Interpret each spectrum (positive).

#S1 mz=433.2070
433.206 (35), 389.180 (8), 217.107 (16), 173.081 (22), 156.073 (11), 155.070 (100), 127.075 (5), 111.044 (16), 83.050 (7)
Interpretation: [M+H]+ of C20H32O10; best candidate, uncertain: 1,4,7,14,17,20-hexaoxacyclohexacosane-8,13,21,26-tetrone, O=C1CCCCC(=O)OCCOCCOC(=O)CCCCC(=O)OCCOCCO1. Likely class: Carboxylic acids and derivatives. Confidence 0.67. Eluted at 309 s.
Peak assignments: 83.050 C5H7O+ | 111.044 C6H7O2+ | 127.075 C7H11O2+ | 173.081 C8H13O4+ | 217.107 C10H17O5+ | 389.180 C18H29O9+ loss of C2H4O | 433.206 C20H33O10+ (precursor)
Chance of each structure for C20H32O10 [M+H]+: 1,4,7,14,17,20-hexaoxacyclohexacosane-8,13,21,26-tetrone, O=C1CCCCC(=O)OCCOCCOC(=O)CCCCC(=O)OCCOCCO1 67% | not listed 33%

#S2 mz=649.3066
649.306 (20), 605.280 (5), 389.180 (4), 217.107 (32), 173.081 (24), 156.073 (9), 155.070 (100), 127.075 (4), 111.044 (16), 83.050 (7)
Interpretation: Ion formula probably C30H49O15+. Confidence 0.66. Eluted at 309 s.
Peak assignments: 83.050 C5H7O+ | 111.044 C6H7O2+ | 127.075 C7H11O2+ | 173.081 C8H13O4+ | 217.107 C10H17O5+ | 389.180 C18H29O9+ | 605.280 C28H45O14+ loss of C2H4O | 649.306 C30H49O15+ (precursor)
Chance of each structure for C30H48O15 [M+H]+: O=C1CCCCC(=O)OCCOCCOC(=O)CCCCC(=O)OCCOCCOC(=O)CCCCC(=O)OCCOCCO1 (in silico) 22% | not listed 78%

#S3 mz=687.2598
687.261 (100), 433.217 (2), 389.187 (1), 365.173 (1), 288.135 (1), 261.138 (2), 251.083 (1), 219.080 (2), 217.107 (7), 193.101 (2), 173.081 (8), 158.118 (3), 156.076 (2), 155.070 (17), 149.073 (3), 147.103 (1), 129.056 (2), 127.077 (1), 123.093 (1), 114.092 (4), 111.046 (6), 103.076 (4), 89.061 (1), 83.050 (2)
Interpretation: Ion C30H48KO15+, likely [M+K]+ of C30H48O15; structure open. Another ion of the same compound would help confirm this. Confidence 0.75. Eluted at 312 s.
Peak assignments: 83.050 C5H7O+ | 89.061 C4H9O2+ | 103.076 C5H11O2+ | 127.077 C7H11O2+ | 129.056 C6H9O3+ | 147.103 C7H15O3+ | 149.073 C8H14K+ | 173.081 C8H13O4+ | 217.107 C10H17O5+ | 251.083 C15H16KO+ | 687.261 C30H48KO15+ (precursor)

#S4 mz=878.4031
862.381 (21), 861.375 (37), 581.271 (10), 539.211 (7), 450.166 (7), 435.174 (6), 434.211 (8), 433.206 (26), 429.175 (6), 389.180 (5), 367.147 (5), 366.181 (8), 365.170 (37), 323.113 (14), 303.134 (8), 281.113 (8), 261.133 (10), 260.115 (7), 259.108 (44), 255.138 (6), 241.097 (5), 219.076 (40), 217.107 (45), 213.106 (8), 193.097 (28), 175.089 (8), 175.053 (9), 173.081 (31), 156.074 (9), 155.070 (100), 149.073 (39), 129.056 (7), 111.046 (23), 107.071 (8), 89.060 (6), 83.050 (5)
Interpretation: Ion formula probably C41H60N5O16+. Confidence 0.58. Eluted at 315 s.
Peak assignments: 83.050 C5H7O+ | 89.060 C4H9O2+ | 107.071 C4H11O3+ | 173.081 C8H13O4+ | 193.097 C10H13N2O2+ | 217.107 C10H17O5+ | 219.076 C11H11N2O3+ | 241.097 C14H13N2O2+ | 255.138 C17H19O2+ | 259.108 C14H15N2O3+ | 261.133 C12H21O6+ | 303.134 C16H19N2O4+ | 861.375 C41H57N4O16+ loss of NH3 | 862.381 C41H58N4O16+•

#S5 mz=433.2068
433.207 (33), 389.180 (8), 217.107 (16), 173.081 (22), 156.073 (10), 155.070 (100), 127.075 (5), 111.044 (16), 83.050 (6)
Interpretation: [M+H]+ of C20H32O10; best candidate, uncertain: 1,4,7,14,17,20-hexaoxacyclohexacosane-8,13,21,26-tetrone, O=C1CCCCC(=O)OCCOCCOC(=O)CCCCC(=O)OCCOCCO1. Confidence 0.67. Eluted at 315 s.
Peak assignments: 83.050 C5H7O+ | 111.044 C6H7O2+ | 127.075 C7H11O2+ | 173.081 C8H13O4+ | 217.107 C10H17O5+ | 389.180 C18H29O9+ loss of C2H4O | 433.207 C20H33O10+ (precursor)
Chance of each structure for C20H32O10 [M+H]+: 1,4,7,14,17,20-hexaoxacyclohexacosane-8,13,21,26-tetrone, O=C1CCCCC(=O)OCCOCCOC(=O)CCCCC(=O)OCCOCCO1 67% | not listed 33%

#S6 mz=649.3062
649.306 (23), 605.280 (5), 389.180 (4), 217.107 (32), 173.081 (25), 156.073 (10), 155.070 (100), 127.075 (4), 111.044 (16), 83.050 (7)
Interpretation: Ion formula probably C30H49O15+. Confidence 0.66. Eluted at 315 s.
Peak assignments: 83.050 C5H7O+ | 111.044 C6H7O2+ | 127.075 C7H11O2+ | 173.081 C8H13O4+ | 217.107 C10H17O5+ | 389.180 C18H29O9+ | 605.280 C28H45O14+ loss of C2H4O | 649.306 C30H49O15+ (precursor)
Chance of each structure for C30H48O15 [M+H]+: O=C1CCCCC(=O)OCCOCCOC(=O)CCCCC(=O)OCCOCCOC(=O)CCCCC(=O)OCCOCCO1 (in silico) 22% | not listed 78%

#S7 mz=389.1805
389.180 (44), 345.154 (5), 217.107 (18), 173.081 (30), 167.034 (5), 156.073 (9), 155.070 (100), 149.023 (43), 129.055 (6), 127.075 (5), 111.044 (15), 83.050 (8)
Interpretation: [M+H]+ of C18H28O9; best candidate, uncertain: 1,4,7,14,17-pentaoxacyclotricosane-8,13,18,23-tetrone, O=C1CCCCC(=O)OCCOC(=O)CCCCC(=O)OCCOCCO1. Confidence 0.65. Eluted at 317 s.
Peak assignments: 83.050 C5H7O+ | 111.044 C6H7O2+ | 127.075 C7H11O2+ | 129.055 C6H9O3+ | 149.023 C8H5O3+ | 167.034 C8H7O4+ | 173.081 C8H13O4+ | 217.107 C10H17O5+ | 345.154 C16H25O8+ loss of C2H4O | 389.180 C18H29O9+ (precursor)
Chance of each structure for C18H28O9 [M+H]+: 1,4,7,14,17-pentaoxacyclotricosane-8,13,18,23-tetrone, O=C1CCCCC(=O)OCCOC(=O)CCCCC(=O)OCCOCCO1 65% | not listed 35%

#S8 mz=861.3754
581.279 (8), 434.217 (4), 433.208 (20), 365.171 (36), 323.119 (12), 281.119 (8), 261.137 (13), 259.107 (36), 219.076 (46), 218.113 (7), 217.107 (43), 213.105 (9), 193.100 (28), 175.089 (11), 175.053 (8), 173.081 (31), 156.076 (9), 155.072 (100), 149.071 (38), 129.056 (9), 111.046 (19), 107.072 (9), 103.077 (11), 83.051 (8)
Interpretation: Low-mass fragments fit 111.046 C6H7O2+, 103.077 C5H11O2+, 83.051 C5H7O+. Eluted at 318 s.

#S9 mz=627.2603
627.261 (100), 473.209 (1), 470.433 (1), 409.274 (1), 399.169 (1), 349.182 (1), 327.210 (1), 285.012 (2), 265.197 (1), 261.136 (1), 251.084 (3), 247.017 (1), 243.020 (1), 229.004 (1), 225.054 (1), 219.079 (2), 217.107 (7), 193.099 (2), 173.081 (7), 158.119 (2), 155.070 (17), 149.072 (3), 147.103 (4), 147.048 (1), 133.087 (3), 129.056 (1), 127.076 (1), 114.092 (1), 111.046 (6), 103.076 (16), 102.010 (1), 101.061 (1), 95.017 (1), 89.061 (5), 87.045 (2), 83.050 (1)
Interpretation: Ion formula probably C28H44NaO14+. Another ion of the same compound would help confirm this. Confidence 0.71. Eluted at 320 s.
Peak assignments: 83.050 C5H7O+ | 87.045 C4H7O2+ | 89.061 C4H9O2+ | 101.061 C5H9O2+ | 103.076 C5H11O2+ | 111.046 C6H7O2+ | 127.076 C7H11O2+ | 129.056 C6H9O3+ | 133.087 C6H13O3+ | 147.103 C7H15O3+ | 173.081 C8H13O4+ | 217.107 C10H17O5+ | 261.136 C12H21O6+ | 265.197 C20H25+ | 285.012 C7H9O12+ | 349.182 C14H30NaO8+ | 399.169 C19H27O9+ | 627.261 C28H44NaO14+ (precursor)

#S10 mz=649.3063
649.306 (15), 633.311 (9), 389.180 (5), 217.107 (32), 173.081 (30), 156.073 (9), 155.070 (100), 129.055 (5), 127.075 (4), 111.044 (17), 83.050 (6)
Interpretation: Ion formula probably C30H49O15+. Confidence 0.66. Eluted at 323 s.
Peak assignments: 83.050 C5H7O+ | 111.044 C6H7O2+ | 127.075 C7H11O2+ | 129.055 C6H9O3+ | 173.081 C8H13O4+ | 217.107 C10H17O5+ | 389.180 C18H29O9+ | 649.306 C30H49O15+ (precursor)
Chance of each structure for C30H48O15 [M+H]+: O=C1CCCCC(=O)OCCOCCOC(=O)CCCCC(=O)OCCOCCOC(=O)CCCCC(=O)OCCOCCO1 (in silico) 22% | not listed 78%

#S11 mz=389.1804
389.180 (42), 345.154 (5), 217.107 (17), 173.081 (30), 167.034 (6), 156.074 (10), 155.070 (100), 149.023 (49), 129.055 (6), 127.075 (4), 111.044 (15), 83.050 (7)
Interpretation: [M+H]+ of C18H28O9; best candidate, uncertain: 1,4,7,14,17-pentaoxacyclotricosane-8,13,18,23-tetrone, O=C1CCCCC(=O)OCCOC(=O)CCCCC(=O)OCCOCCO1. Confidence 0.65. Eluted at 323 s.
Peak assignments: 83.050 C5H7O+ | 111.044 C6H7O2+ | 127.075 C7H11O2+ | 129.055 C6H9O3+ | 149.023 C8H5O3+ | 167.034 C8H7O4+ | 173.081 C8H13O4+ | 217.107 C10H17O5+ | 345.154 C16H25O8+ loss of C2H4O | 389.180 C18H29O9+ (precursor)
Chance of each structure for C18H28O9 [M+H]+: 1,4,7,14,17-pentaoxacyclotricosane-8,13,18,23-tetrone, O=C1CCCCC(=O)OCCOC(=O)CCCCC(=O)OCCOCCO1 65% | not listed 35%

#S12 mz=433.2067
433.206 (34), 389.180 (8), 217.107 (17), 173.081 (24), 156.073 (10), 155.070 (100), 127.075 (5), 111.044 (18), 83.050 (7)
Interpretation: [M+H]+ of C20H32O10; best candidate, uncertain: 1,4,7,14,17,20-hexaoxacyclohexacosane-8,13,21,26-tetrone, O=C1CCCCC(=O)OCCOCCOC(=O)CCCCC(=O)OCCOCCO1. Likely class: Carboxylic acids and derivatives. Confidence 0.67. Eluted at 326 s.
Peak assignments: 83.050 C5H7O+ | 111.044 C6H7O2+ | 127.075 C7H11O2+ | 173.081 C8H13O4+ | 217.107 C10H17O5+ | 389.180 C18H29O9+ loss of C2H4O | 433.206 C20H33O10+ (precursor)
Chance of each structure for C20H32O10 [M+H]+: 1,4,7,14,17,20-hexaoxacyclohexacosane-8,13,21,26-tetrone, O=C1CCCCC(=O)OCCOCCOC(=O)CCCCC(=O)OCCOCCO1 67% | not listed 33%

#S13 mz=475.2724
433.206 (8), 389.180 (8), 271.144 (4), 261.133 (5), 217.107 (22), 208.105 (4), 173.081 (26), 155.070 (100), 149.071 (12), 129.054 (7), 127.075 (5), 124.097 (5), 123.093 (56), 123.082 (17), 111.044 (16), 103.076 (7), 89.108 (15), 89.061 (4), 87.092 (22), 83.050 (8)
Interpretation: Low-mass fragments fit 123.093 C7H11N2+, 89.108 C4H13N2+, 87.092 C4H11N2+. Eluted at 327 s.

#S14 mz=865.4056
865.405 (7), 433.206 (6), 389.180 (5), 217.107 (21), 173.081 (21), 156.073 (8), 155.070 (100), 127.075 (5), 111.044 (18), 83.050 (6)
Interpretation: Ion formula probably C40H65O20+. Confidence 0.81. Eluted at 328 s.
Peak assignments: 83.050 C5H7O+ | 111.044 C6H7O2+ | 127.075 C7H11O2+ | 173.081 C8H13O4+ | 217.107 C10H17O5+ | 389.180 C18H29O9+ | 433.206 C20H33O10+ | 865.405 C40H65O20+ (precursor)

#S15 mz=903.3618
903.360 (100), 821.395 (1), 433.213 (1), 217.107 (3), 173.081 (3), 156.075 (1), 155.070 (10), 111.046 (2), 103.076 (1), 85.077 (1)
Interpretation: Ion C40H64KO20+, likely [M+K]+ of C40H64O20; structure open. Another ion of the same compound would help confirm this. Confidence 0.79. Eluted at 330 s.
Peak assignments: 103.076 C5H11O2+ | 111.046 C6H7O2+ | 173.081 C8H13O4+ | 217.107 C10H17O5+ | 433.213 C26H34KO3+ | 903.360 C40H64KO20+ (precursor)

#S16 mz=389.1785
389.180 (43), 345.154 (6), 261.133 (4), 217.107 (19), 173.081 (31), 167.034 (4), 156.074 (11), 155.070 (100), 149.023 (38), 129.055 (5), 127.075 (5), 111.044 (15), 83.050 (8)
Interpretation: [M+H]+ of C18H28O9; best candidate, uncertain: 1,4,7,14,17-pentaoxacyclotricosane-8,13,18,23-tetrone, O=C1CCCCC(=O)OCCOC(=O)CCCCC(=O)OCCOCCO1. Confidence 0.65. Eluted at 332 s.
Peak assignments: 83.050 C5H7O+ | 111.044 C6H7O2+ | 127.075 C7H11O2+ | 129.055 C6H9O3+ | 149.023 C8H5O3+ | 167.034 C8H7O4+ | 173.081 C8H13O4+ | 217.107 C10H17O5+ | 261.133 C12H21O6+ | 345.154 C16H25O8+ loss of C2H4O | 389.180 C18H29O9+ (precursor)
Chance of each structure for C18H28O9 [M+H]+: 1,4,7,14,17-pentaoxacyclotricosane-8,13,18,23-tetrone, O=C1CCCCC(=O)OCCOC(=O)CCCCC(=O)OCCOCCO1 65% | not listed 35%

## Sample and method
Species: Homo sapiens
MS platform: Q Exactive
Preparation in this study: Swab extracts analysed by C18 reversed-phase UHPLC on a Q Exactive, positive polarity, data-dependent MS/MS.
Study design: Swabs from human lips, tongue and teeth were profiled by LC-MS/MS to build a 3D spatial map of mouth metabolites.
Material: mouth swab
Method: C18 RP-UHPLC, Q Exactive, positive mode
Data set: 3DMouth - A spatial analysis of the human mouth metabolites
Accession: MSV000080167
